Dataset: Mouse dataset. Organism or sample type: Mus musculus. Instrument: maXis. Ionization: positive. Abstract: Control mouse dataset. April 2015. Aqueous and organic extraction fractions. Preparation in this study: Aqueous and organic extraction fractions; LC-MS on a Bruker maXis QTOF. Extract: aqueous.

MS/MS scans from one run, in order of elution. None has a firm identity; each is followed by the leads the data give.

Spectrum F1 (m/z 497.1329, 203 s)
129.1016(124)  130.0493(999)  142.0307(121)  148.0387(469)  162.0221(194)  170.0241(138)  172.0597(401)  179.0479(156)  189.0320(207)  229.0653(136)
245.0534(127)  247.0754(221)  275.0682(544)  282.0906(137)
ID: Ion C20H25N4O9S+, likely [M+H]+ of C20H24N4O9S; structure open. Confidence 0.77.
Possible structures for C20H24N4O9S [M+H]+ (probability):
0.10 CC(=O)NC(CCC(=O)NC(CSC(=O)c1ccccc1NC=O)C(=O)NCC(=O)O)C(=O)O (in silico)
0.90 other

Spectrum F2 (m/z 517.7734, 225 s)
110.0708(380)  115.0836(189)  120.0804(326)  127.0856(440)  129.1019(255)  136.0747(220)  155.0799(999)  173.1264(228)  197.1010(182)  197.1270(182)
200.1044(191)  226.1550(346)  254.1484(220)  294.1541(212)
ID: Small ions: 120.0804 C8H10N+. Often a marker: 120.0804 (phenylalanine immonium); isomers are possible.

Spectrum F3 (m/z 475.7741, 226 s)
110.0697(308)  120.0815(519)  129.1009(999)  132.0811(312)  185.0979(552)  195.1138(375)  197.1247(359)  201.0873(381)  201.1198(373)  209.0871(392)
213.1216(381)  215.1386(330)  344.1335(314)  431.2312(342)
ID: Small ions: 132.0811 C9H10N+, 120.0815 C8H10N+. Often a marker: 120.0815 (phenylalanine immonium); isomers are possible.

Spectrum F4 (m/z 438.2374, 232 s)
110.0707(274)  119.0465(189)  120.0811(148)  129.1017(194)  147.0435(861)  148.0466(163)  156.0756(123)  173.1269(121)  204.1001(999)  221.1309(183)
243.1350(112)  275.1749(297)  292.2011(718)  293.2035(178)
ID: Peaks explained: 292.2011 C16H26N3O2+, 204.1001 C12H14NO2+, 147.0435 C9H7O2+. [M+H]+ of C25H31N3O4; best candidate, uncertain: Dicoumaroyl Spermidine, O=C(C=Cc1ccc(O)cc1)NCCCCNCCCNC(=O)C=Cc1ccc(O)cc1. Confidence 0.55.
Possible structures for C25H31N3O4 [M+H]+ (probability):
0.55 Dicoumaroyl Spermidine, O=C(C=Cc1ccc(O)cc1)NCCCCNCCCNC(=O)C=Cc1ccc(O)cc1
0.12 O=C1CC(c2ccc(O)cc2)NCCCN(C(=O)C=Cc2ccc(O)cc2)CCCCN1
0.33 other

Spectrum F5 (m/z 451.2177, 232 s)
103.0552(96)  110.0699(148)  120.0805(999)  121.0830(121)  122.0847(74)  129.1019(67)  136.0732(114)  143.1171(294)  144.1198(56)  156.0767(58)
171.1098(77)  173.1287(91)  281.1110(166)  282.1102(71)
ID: Main product ions: 143.1171 C7H15N2O+, 120.0805 C8H10N+. Ion C21H31N4O7+, likely [M+H]+ of C21H30N4O7; structure open. Confidence 0.75.

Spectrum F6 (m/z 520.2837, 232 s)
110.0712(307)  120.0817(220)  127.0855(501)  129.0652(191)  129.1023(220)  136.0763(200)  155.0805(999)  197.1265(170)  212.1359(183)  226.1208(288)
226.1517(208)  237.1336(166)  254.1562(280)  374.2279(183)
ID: Neutral losses: C6H10O4 to 374.2279. Small ions: 136.0763 C8H10NO+. Often a marker: 136.0763 (tyrosine immonium); isomers are possible.

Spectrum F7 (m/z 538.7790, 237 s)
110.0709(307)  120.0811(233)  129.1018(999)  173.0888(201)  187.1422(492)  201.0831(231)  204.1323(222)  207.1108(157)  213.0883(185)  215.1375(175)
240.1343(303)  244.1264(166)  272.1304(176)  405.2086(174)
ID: Small ions: 120.0811 C8H10N+. Often a marker: 120.0811 (phenylalanine immonium); isomers are possible.

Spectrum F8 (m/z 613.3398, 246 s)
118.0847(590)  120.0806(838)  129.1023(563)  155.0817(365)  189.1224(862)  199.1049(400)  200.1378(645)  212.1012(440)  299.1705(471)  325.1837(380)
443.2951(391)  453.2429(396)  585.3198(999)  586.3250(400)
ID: Small ions: 120.0806 C8H10N+, 118.0847 C5H12NO2+. Often a marker: 120.0806 (phenylalanine immonium); isomers are possible.

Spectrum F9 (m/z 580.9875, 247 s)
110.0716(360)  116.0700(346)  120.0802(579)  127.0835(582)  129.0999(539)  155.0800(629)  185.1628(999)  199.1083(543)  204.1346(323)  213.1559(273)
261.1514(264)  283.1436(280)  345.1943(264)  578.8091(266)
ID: Small ions: 120.0802 C8H10N+, 116.0700 C5H10NO2+. Often a marker: 120.0802 (phenylalanine immonium); isomers are possible.

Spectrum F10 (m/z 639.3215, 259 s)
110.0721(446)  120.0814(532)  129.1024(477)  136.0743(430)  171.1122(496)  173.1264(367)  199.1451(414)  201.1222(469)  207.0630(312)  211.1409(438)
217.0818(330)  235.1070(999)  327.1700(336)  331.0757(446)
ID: Best ion formula, uncertain: C29H47N6O8S+. This scan alone may not settle the call. Confidence 0.72.

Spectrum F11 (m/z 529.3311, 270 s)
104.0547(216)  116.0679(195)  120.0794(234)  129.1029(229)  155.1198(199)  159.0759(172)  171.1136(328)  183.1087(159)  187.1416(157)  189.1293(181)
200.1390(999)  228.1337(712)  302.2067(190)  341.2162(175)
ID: Small ions: 129.1029 C6H13N2O+.

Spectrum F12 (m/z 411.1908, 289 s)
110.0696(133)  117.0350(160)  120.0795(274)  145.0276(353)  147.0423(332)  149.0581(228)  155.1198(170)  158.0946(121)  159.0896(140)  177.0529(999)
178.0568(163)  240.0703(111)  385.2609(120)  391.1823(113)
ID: Assigned ions: 177.0529 C10H9O3+, 158.0946 C11H12N+, 149.0581 C9H9O2+, 147.0423 C9H7O2+, 145.0276 C9H5O2+, 120.0795 C8H10N+. Ion C23H27N2O5+, likely [M+H]+ of C23H26N2O5; structure open. Confidence 0.86.
Possible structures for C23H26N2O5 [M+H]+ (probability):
0.39 COc1cc(C=CC(=O)NCCCCNC(=O)C=Cc2ccc(O)cc2)ccc1O
0.61 other

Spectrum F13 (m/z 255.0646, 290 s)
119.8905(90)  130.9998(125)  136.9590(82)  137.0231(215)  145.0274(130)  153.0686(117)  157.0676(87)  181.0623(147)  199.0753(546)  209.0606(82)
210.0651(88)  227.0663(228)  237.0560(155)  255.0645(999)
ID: Ion formula C15H11O4+; adduct and structure open.

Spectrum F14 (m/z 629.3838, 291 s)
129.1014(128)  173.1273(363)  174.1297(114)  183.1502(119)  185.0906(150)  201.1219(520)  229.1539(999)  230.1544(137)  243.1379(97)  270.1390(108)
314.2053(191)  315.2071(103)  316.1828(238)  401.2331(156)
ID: Best ion formula, uncertain: C29H53N6O9+. Confidence 0.74.

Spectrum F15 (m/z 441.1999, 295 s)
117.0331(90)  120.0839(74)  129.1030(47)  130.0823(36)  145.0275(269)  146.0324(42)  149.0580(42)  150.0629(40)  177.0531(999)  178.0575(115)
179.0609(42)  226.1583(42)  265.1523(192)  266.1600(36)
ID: Peaks explained: 265.1523 C14H21N2O3+, 177.0531 C10H9O3+, 149.0580 C9H9O2+, 145.0275 C9H5O2+, 129.1030 C6H13N2O+, 117.0331 C8H5O+. [M+H]+ of C24H28N2O6, probably Diferuloyl putrescine, COc1cc(C=CC(=O)NCCCCNC(=O)C=Cc2ccc(O)c(OC)c2)ccc1O. Confidence 0.79.
Possible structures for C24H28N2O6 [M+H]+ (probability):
0.79 Diferuloyl putrescine, COc1cc(C=CC(=O)NCCCCNC(=O)C=Cc2ccc(O)c(OC)c2)ccc1O
0.21 other

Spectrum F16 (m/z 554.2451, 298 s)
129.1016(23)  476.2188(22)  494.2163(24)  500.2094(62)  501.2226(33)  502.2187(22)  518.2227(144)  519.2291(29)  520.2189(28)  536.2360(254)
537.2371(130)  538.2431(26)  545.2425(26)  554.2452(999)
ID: Neutral losses: H2O to 536.2360, 2 H2O to 518.2227. Candidate ion formulas, none certain: C30H34F2N3O5+ (score 0.15, explains 84%).

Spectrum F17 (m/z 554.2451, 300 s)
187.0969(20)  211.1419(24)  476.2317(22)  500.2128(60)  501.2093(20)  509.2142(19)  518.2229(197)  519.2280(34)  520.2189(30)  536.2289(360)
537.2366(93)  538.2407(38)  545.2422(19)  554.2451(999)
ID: Neutral losses: 2 H2O to 518.2229, 3 H2O to 500.2128.

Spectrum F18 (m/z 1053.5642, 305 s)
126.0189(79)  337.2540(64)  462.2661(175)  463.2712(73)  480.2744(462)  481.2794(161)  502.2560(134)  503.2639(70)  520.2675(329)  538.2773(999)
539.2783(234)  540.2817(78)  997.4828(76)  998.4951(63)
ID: Ion formula C52H90N2NaO14S2+; adduct and structure open. Some main peaks are unassigned, so the spectrum may be mixed.

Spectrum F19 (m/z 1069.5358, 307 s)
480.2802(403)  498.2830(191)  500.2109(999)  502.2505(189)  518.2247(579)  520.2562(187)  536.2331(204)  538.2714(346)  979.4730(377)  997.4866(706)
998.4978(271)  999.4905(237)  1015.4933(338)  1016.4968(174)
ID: Best ion formula, uncertain: C52H90KN2O14S2+. This ion alone may not settle the call. Confidence 0.86.

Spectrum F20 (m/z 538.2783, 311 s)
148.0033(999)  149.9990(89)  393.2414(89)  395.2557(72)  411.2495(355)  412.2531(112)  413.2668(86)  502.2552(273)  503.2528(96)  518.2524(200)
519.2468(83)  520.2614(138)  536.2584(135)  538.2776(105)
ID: Neutral losses: 2 H2O to 502.2552. [M+Na]+ of C26H45NO7S; probably Taurocholic acid, CC(CCC(=O)NCCS(=O)(=O)O)C1CCC2C3C(O)CC4CC(O)CCC4(C)C3CC(O)C12C or a near isomer. Class: Steroids and steroid derivatives. Confidence 0.77.
Possible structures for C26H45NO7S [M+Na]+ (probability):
0.16 taurohyocholic acid, CC(CCC(=O)NCCS(=O)(=O)O)C1CCC2C3C(O)C(O)C4CC(O)CCC4(C)C3CCC12C
0.12 Taurocholic acid, CC(CCC(=O)NCCS(=O)(=O)O)C1CCC2C3C(O)CC4CC(O)CCC4(C)C3CC(O)C12C
0.04 CC(CCC(=O)NCCS(=O)(=O)O)C1CCC2C3CC(O)C4CC(O)CCC4(C)C3CC(O)C12C
0.03 CC(CCC(=O)NCCS(=O)(=O)O)C1CCC2C3C(O)CC4CC(O)CCC4(C)C3C(O)CC12C
0.65 other

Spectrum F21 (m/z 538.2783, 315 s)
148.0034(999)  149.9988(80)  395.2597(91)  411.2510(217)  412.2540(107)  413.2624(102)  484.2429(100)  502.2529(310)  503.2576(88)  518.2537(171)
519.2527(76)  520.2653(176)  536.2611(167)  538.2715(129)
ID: Neutral losses: H2O to 520.2653. Assigned ions: 520.2653 C26H43NNaO6S+, 413.2624 C24H38NaO4+, 149.9988 C5H5NNaOS+. [M+Na]+ of C26H45NO7S; probably Taurocholic acid, CC(CCC(=O)NCCS(=O)(=O)O)C1CCC2C3C(O)CC4CC(O)CCC4(C)C3CC(O)C12C or a near isomer. Class: Steroids and steroid derivatives. Confidence 0.76.
Possible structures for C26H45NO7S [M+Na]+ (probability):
0.16 taurohyocholic acid, CC(CCC(=O)NCCS(=O)(=O)O)C1CCC2C3C(O)C(O)C4CC(O)CCC4(C)C3CCC12C
0.12 Taurocholic acid, CC(CCC(=O)NCCS(=O)(=O)O)C1CCC2C3C(O)CC4CC(O)CCC4(C)C3CC(O)C12C
0.04 CC(CCC(=O)NCCS(=O)(=O)O)C1CCC2C3CC(O)C4CC(O)CCC4(C)C3CC(O)C12C
0.03 CC(CCC(=O)NCCS(=O)(=O)O)C1CCC2C3C(O)CC4CC(O)CCC4(C)C3C(O)CC12C
0.65 other

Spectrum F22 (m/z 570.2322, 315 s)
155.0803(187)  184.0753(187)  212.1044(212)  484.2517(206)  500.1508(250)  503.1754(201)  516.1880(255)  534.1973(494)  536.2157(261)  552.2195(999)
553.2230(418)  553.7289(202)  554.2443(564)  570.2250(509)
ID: Neutral losses: H2O to 552.2195.

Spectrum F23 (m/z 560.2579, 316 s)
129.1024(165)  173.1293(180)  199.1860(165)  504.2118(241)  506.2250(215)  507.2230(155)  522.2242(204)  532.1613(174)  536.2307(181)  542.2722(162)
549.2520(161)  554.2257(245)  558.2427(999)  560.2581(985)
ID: Neutral losses: 3 H2O to 506.2250.

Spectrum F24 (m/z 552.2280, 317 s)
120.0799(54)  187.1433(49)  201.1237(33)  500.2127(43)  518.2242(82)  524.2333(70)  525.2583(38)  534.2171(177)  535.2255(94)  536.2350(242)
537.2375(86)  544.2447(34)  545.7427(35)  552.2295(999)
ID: Neutral losses: H2O to 534.2171, CO to 524.2333. Candidate ion formulas, none certain: C30H32F2N3O5+ (score 0.25, explains 71%); C20H40N3NaO11P+ (score 0.15, explains 71%).

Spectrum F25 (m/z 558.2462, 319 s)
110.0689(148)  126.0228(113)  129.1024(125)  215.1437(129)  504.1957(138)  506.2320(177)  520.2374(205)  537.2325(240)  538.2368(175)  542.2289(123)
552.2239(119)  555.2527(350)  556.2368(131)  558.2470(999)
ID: Neutral losses: HF to 538.2368.

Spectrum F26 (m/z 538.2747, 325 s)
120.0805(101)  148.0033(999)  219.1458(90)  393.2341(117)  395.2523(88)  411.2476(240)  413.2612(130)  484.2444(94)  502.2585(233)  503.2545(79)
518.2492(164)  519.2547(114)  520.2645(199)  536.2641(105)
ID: Neutral losses: H2O to 520.2645. Assigned ions: 520.2645 C26H43NNaO6S+, 413.2612 C24H38NaO4+, 120.0805 C8H10N+. [M+Na]+ of C26H45NO7S; probably Taurocholic acid, CC(CCC(=O)NCCS(=O)(=O)O)C1CCC2C3C(O)CC4CC(O)CCC4(C)C3CC(O)C12C or a near isomer. Class: Steroids and steroid derivatives. Confidence 0.73.
Possible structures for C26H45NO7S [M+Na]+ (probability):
0.16 taurohyocholic acid, CC(CCC(=O)NCCS(=O)(=O)O)C1CCC2C3C(O)C(O)C4CC(O)CCC4(C)C3CCC12C
0.12 Taurocholic acid, CC(CCC(=O)NCCS(=O)(=O)O)C1CCC2C3C(O)CC4CC(O)CCC4(C)C3CC(O)C12C
0.04 CC(CCC(=O)NCCS(=O)(=O)O)C1CCC2C3CC(O)C4CC(O)CCC4(C)C3CC(O)C12C
0.03 CC(CCC(=O)NCCS(=O)(=O)O)C1CCC2C3C(O)CC4CC(O)CCC4(C)C3C(O)CC12C
0.65 other

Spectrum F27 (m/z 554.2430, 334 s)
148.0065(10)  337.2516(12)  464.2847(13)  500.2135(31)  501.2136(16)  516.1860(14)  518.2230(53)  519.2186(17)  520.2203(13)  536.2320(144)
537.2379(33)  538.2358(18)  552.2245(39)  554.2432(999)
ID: Neutral losses: H2O to 536.2320, 2 H2O to 518.2230, 3 H2O to 500.2135. Candidate ion formulas, none certain: C30H34F2N3O5+ (score 0.17, explains 83%).

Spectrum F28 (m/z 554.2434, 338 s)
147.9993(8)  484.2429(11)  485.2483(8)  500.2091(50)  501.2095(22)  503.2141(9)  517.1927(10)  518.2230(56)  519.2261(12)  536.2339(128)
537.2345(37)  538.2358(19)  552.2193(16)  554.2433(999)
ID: Neutral losses: H2O to 536.2339, 2 H2O to 518.2230, 3 H2O to 500.2091.

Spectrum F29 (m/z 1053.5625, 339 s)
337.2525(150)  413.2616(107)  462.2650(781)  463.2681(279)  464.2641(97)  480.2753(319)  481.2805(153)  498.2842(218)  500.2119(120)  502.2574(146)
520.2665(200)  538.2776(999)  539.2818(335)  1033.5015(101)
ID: Ion formula C52H90N2NaO14S2+; adduct and structure open. Class: Steroids and steroid derivatives. Confidence 1.00.
